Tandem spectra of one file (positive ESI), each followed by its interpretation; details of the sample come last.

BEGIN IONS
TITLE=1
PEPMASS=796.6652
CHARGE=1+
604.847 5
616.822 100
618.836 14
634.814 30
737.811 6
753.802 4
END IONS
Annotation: Composition C47H90NO8+; not identified further. A better scan would help confirm this. Much of the strong signal is not assigned to this ion. It comes off at 62.4 min.

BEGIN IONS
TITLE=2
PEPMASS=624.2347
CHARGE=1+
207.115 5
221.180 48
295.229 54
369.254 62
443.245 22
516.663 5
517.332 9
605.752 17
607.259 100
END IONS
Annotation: Likely siloxane background ion. A better scan would help confirm this. Confidence 0.93. It comes off at 62.2 min.

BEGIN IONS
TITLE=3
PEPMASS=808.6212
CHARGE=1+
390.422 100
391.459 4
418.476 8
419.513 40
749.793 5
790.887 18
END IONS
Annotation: Best ion formula, uncertain: C47H87NO7P+. A better scan would help confirm this. Confidence 0.72. It comes off at 62.4 min.

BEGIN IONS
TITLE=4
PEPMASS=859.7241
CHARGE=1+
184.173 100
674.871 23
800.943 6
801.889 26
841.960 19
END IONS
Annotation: Best ion formula, uncertain: C49H100N2O7P+. A better scan would help confirm this. Much of the strong signal is not assigned to this ion. It comes off at 62.5 min.

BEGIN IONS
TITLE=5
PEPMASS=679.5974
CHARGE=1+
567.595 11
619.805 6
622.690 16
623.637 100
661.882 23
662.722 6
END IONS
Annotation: Likely inorganic or metal-containing ion. Confidence 0.65. It comes off at 62.1 min.

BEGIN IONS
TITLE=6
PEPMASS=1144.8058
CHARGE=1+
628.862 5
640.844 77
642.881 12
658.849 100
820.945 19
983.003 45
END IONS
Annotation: Best ion formula, uncertain: C62H114NO17+. A better scan would help confirm this. It comes off at 62.1 min.

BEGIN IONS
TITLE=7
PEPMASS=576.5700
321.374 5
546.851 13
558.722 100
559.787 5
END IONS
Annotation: Likely inorganic or metal-containing ion. Confidence 0.65. It comes off at 62.1 min.

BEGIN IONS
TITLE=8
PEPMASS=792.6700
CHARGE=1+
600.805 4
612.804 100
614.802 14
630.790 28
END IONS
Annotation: Composition C48H90NO7+; not identified further. A better scan would help confirm this. Much of the strong signal is not assigned to this ion. It comes off at 61.8 min.

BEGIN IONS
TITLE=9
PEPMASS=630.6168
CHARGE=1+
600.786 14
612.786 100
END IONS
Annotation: Composition C42H80NO2+; not identified further. A better scan would help confirm this. Much of the strong signal is not assigned to this ion. It comes off at 61.9 min.

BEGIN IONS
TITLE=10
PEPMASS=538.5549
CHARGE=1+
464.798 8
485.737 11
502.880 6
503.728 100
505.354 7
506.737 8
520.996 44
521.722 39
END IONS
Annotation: Best ion formula, uncertain: C35H72NO2+. A better scan would help confirm this. It comes off at 62.3 min.

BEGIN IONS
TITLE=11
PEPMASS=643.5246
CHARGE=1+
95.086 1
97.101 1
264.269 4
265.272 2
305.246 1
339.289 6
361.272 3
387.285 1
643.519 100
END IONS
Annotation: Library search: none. Candidate ion formulas, none certain: C36H71N2O7+ 0.41. Fragments with one fitting formula: 97.101 C7H13+, 95.086 C7H11+. It comes off at 62.3 min.

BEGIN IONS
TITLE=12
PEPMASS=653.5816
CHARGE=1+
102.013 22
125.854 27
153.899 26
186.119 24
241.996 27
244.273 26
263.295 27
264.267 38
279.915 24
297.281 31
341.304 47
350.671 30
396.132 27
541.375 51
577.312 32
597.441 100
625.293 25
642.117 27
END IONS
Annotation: Composition C39H77N2O5+; not identified further. This ion alone may not settle the call. It comes off at 61.8 min.

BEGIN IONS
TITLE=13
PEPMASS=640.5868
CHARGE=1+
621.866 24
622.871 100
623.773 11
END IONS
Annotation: Best ion formula, uncertain: C39H78NO5+. Much of the strong signal is not assigned to this ion. It comes off at 61.9 min.

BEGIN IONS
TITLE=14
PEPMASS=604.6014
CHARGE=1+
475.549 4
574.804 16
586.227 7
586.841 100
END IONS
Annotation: Composition C40H78NO2+; not identified further. A better scan would help confirm this. Much of the strong signal is not assigned to this ion. It comes off at 62.0 min.

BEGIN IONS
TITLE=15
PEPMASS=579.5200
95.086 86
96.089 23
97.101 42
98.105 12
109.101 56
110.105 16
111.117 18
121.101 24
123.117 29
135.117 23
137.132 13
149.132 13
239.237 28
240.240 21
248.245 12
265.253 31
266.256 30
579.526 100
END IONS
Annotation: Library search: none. Formula: undetermined. Fragments with one fitting formula: 149.132 C11H17+, 137.132 C10H17+, 135.117 C10H15+, 123.117 C9H15+, 121.101 C9H13+, 111.117 C8H15+, 109.101 C8H13+, 97.101 C7H13+, 95.086 C7H11+. It comes off at 61.9 min.

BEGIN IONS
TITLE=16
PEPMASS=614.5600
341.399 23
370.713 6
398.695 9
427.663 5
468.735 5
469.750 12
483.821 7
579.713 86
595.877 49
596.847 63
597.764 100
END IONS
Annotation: Likely inorganic or metal-containing ion. Confidence 0.65. It comes off at 61.9 min.

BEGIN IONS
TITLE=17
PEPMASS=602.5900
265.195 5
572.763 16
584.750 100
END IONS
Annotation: Likely inorganic or metal-containing ion. Confidence 0.65. It comes off at 62.2 min.

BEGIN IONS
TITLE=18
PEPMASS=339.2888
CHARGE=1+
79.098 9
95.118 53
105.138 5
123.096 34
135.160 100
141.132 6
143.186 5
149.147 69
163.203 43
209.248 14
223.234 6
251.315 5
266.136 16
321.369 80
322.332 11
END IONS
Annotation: Composition C21H39O3+; not identified further. A better scan would help confirm this. It comes off at 61.8 min.

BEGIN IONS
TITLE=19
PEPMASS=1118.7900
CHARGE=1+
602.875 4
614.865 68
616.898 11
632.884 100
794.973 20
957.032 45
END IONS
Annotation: Composition C60H112NO17+; not identified further. A better scan would help confirm this. Much of the strong signal is not assigned to this ion. It comes off at 62.1 min.

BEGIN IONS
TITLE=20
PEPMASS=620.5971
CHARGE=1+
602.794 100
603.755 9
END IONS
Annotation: Likely inorganic or metal-containing ion. Confidence 0.65. It comes off at 62.2 min.

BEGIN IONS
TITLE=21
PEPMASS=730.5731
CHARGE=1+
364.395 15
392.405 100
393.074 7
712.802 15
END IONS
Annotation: Best ion formula, uncertain: C41H81NO7P+. Much of the strong signal is not assigned to this ion. It comes off at 62.0 min.

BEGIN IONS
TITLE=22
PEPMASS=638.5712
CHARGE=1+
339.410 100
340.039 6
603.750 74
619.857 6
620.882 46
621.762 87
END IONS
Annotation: Composition C39H76NO5+; not identified further. A better scan would help confirm this. Much of the strong signal is not assigned to this ion. It comes off at 62.0 min.

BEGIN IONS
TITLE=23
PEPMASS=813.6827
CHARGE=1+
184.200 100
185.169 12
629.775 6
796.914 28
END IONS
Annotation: Best ion formula, uncertain: C47H94N2O6P+. Much of the strong signal is not assigned to this ion. It comes off at 62.0 min.

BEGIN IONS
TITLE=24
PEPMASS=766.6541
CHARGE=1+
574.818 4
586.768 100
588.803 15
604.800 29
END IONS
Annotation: Composition C46H88NO7+; not identified further. A better scan would help confirm this. Much of the strong signal is not assigned to this ion. It comes off at 61.9 min.

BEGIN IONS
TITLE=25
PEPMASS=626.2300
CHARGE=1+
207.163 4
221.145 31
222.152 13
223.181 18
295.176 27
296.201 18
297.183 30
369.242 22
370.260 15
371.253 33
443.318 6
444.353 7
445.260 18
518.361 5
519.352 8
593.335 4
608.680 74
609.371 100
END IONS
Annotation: Likely siloxane background ion. A better scan would help confirm this. Confidence 0.93. It comes off at 62.3 min.

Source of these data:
Species: Homo sapiens
Mass spectrometer: LTQ Orbitrap Velos
Treatment: icMERS-CoV infection
Time: 12 h
Method: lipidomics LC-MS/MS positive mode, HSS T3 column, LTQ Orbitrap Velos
Material: primary human airway epithelial cells
Title: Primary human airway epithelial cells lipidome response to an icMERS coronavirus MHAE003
